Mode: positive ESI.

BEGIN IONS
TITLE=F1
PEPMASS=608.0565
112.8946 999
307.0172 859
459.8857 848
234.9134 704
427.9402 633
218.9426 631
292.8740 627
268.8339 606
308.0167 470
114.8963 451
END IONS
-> Reads as inorganic or metal-containing ion. Estimated probability 0.65. RT = 24 s

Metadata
Organism: Homo sapiens
Study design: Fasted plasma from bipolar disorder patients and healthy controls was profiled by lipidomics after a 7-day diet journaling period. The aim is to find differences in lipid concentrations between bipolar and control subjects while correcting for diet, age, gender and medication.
Material: fasted plasma
Clinical group: bipolar disorder (type I)
Method: positive mode QTOF
Title: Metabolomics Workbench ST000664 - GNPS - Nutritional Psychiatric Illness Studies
